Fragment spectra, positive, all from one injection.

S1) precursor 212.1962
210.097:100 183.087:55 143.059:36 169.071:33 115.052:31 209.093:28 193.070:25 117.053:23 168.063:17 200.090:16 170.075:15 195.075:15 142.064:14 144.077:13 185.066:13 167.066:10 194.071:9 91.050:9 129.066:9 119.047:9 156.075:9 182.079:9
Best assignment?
Formula: undetermined. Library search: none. It comes off at 276 s.

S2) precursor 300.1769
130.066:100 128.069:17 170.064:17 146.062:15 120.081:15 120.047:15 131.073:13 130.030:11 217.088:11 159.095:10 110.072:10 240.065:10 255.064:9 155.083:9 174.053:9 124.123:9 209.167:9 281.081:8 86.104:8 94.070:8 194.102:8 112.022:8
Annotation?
Low-mass fragments fit 120.081 C8H10N+. Formula: undetermined. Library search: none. It comes off at 231 s.

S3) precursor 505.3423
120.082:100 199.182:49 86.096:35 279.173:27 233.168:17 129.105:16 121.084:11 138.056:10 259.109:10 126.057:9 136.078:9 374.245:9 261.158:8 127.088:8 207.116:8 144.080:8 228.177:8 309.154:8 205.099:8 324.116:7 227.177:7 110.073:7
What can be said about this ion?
Low-mass fragments fit 144.080 C10H10N+, 86.096 C5H12N+. Commonly read as 86.096 (leucine or isoleucine immonium), though other structures fit. Formula: undetermined. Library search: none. It comes off at 252 s.

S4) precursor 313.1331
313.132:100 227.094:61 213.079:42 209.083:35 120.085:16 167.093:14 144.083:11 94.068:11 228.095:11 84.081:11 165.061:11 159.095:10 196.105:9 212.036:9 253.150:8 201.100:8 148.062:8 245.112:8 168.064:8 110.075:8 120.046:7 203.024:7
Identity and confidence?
Low-mass fragments fit 84.081 C5H10N+. Commonly read as 84.081 (lysine or pipecolate immonium), though other structures fit. Formula: undetermined. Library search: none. It comes off at 230 s.

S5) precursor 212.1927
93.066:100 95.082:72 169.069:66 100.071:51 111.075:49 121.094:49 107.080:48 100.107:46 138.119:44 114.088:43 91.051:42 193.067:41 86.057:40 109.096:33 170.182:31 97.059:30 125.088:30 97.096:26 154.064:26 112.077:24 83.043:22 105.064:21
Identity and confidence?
Mass differences fit C2H2O to 170.182. Formula: undetermined. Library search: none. It comes off at 270 s.

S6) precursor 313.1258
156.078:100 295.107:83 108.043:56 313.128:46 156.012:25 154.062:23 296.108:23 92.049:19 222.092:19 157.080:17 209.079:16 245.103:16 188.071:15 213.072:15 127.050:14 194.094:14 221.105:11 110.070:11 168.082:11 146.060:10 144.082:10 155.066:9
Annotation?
Low-mass fragments fit 110.070 C5H8N3+, 92.049 C6H6N+. Formula: undetermined. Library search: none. It comes off at 241 s.

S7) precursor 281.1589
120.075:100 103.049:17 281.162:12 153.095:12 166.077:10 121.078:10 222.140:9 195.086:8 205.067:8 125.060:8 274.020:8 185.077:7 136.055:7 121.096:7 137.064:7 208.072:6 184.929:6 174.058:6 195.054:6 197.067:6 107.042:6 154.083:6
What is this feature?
Low-mass fragments fit 125.060 C7H9O2+, 121.096 C4H13N2O2+, 103.049 C3H7N2O2+. Formula: undetermined. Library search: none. It comes off at 269 s.

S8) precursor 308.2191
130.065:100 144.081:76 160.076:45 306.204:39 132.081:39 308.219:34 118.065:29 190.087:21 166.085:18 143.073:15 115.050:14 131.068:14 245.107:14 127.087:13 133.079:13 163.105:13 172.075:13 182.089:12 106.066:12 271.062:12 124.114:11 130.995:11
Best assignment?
Low-mass fragments fit 106.066 C7H8N+. Formula: undetermined. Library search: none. It comes off at 265 s.

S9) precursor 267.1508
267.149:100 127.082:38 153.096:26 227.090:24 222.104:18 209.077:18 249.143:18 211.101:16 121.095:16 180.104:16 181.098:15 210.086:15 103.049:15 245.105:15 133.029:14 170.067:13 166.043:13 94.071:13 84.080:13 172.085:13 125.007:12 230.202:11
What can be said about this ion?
Low-mass fragments fit 84.080 C5H10N+. Commonly read as 84.080 (lysine or pipecolate immonium), though other structures fit. Formula: undetermined. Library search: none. It comes off at 240 s.

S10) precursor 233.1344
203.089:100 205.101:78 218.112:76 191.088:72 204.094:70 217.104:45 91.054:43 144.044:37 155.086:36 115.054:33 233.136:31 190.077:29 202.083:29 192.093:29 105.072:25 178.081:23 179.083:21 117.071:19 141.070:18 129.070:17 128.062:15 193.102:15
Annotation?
Mass differences fit C3H6 to 191.088. Low-mass fragments fit 155.086 C12H11+, 141.070 C11H9+, 129.070 C10H9+, 115.054 C9H7+, 91.054 C7H7+. Commonly read as 91.054 (benzyl or tropylium), though other structures fit. Formula: undetermined. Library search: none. It comes off at 280 s.

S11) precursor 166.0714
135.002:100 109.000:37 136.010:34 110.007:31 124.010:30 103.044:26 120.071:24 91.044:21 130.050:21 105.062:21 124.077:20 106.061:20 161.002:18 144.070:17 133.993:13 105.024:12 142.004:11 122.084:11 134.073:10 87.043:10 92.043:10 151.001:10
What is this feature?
Mass differences fit 2 H2O to 130.050. Low-mass fragments fit 87.043 C4H7O2+. Formula: undetermined. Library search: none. It comes off at 237 s.

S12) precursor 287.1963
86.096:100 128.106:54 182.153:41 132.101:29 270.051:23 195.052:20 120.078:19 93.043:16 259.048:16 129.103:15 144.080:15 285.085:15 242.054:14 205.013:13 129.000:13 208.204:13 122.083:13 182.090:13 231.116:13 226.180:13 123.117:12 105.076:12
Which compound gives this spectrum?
Peaks explained: 226.180 C13H24NO2+, 182.153 C11H20NO+, 144.080 C10H10N+, 132.101 C6H14NO2+, 128.106 C7H14NO+, 86.096 C5H12N+. Best ion formula, uncertain: C14H27N2O4+. Likely class: Carboxylic acids and derivatives. (p = 0.84). It comes off at 250 s.

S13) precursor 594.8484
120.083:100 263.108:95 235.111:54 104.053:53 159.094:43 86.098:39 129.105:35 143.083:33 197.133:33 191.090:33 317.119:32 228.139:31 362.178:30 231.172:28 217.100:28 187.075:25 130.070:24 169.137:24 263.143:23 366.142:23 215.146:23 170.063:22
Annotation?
Formula: undetermined. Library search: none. It comes off at 231 s.

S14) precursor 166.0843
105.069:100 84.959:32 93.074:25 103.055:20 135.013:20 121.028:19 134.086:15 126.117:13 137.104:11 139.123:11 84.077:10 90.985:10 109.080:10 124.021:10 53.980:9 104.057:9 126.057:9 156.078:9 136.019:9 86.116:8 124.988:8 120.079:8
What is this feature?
Formula: undetermined. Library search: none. It comes off at 247 s.

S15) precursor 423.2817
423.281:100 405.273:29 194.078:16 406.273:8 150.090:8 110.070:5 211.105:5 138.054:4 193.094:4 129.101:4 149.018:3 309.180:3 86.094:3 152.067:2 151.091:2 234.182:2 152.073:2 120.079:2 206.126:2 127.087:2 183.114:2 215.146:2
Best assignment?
Low-mass fragments fit 127.087 C6H11N2O+, 110.070 C5H8N3+. Commonly read as 110.070 (histidine immonium), though other structures fit. Formula: undetermined. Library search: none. It comes off at 264 s.

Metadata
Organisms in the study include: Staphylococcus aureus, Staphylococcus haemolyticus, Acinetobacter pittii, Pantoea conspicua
Mass spectrometer: maXis
Study design: Bacterial isolates from the International Space Station were extracted with 50% methanol and profiled by C18 LC-MS/MS in positive mode. The study pairs metabolomic data with metagenomes of each isolate. Runs include isolate samples, solvent and resuspension buffer blanks.
Method: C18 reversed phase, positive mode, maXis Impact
Material: bacterial isolate extract
Extract: 50% methanol
Dataset: Metabolome vs Metagenome Project
Accession: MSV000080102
